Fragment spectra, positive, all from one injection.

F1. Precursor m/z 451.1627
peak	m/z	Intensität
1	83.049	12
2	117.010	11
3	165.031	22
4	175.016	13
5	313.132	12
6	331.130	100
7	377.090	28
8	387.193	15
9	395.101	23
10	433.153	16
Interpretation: Neutral losses: H2O to 433.153, C4H8 to 395.101. Candidate ion formulas, none certain: C19H33O8P2+ (score 0.83, explains 95%); C24H29NaO5P+ (score 0.12, explains 95%). The first would be C19H32O8P2 as [M+H]+. Under C19H33O8P2+: main product ions: 433.153 C19H31O7P2+, 395.101 C15H25O8P2+, 377.090 C15H23O7P2+, 175.016 C6H8O4P+, 165.031 C5H10O4P+, 83.049 C5H7O+. Retention 331 s.

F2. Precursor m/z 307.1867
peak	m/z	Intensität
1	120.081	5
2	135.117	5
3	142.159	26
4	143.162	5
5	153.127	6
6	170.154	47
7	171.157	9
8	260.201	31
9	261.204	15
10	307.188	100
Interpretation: Fragments with one fitting formula: 170.154 C10H20NO+, 153.127 C10H17O+, 142.159 C9H20N+, 135.117 C10H15+. Retention 326 s.

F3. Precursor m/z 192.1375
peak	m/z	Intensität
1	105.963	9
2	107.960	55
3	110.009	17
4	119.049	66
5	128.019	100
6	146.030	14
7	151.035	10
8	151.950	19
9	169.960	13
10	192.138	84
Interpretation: Ion formula C12H18NO+; adduct and structure open. Some main peaks are unassigned, so the spectrum may be mixed. Retention 324 s.

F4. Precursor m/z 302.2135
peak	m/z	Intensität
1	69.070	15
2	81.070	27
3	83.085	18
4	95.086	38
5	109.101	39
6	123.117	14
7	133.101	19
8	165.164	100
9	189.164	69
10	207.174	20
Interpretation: Best ion formula, uncertain: C16H32NO2S+. Estimated probability 0.81. Retention 327 s.
Peaks:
  207.174: C14H23O+ loss of C2H9NOS
  189.164: C14H21+
  165.164: C12H21+
  133.101: C10H13+
  123.117: C9H15+
  109.101: C8H13+
  95.086: C7H11+
  83.085: C6H11+
  81.070: C6H9+
  69.070: C5H9+

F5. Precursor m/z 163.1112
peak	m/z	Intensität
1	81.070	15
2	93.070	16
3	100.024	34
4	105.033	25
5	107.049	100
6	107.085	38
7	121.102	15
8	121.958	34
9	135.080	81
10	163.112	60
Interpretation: Ion formula C11H15O+; adduct and structure open. This scan alone may not settle the call. Estimated probability 0.98. Retention 320 s.
Peaks:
  163.112: C11H15O+ precursor
  135.080: C9H11O+ loss of C2H4
  121.102: C9H13+ loss of C2H2O
  107.085: C8H11+ loss of C3H4O
  107.049: C7H7O+ loss of C4H8
  105.033: C7H5O+ loss of C4H10
  93.070: C7H9+ loss of C4H6O
  81.070: C6H9+ loss of C5H6O

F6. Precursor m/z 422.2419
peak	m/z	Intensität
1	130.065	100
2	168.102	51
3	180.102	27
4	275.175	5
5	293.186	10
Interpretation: Likely formula C25H31N3O3 ([M+H]+, ion C25H32N3O3+). Estimated probability 0.90. Retention 322 s.
Peaks:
  293.186: C16H25N2O3+
  275.175: C16H23N2O2+
  180.102: C10H14NO2+
  168.102: C9H14NO2+
  130.065: C9H8N+

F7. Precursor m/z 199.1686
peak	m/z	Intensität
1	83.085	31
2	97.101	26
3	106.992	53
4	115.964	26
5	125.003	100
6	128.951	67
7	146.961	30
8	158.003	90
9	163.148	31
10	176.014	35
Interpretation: Ion formula C12H23O2+; adduct and structure open. This scan alone may not settle the call. Some main peaks are unassigned, so the spectrum may be mixed. Retention 324 s.

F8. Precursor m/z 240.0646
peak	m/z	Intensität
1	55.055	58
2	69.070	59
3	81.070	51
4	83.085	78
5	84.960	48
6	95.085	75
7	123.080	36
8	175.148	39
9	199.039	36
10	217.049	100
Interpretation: Probably not a sample metabolite as such: calcium adduct ion, CaC8H14N3O3+. This scan alone may not settle the call. Estimated probability 0.82. Retention 330 s.

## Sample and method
Species: Felis chaus
Instrument: Q Exactive
This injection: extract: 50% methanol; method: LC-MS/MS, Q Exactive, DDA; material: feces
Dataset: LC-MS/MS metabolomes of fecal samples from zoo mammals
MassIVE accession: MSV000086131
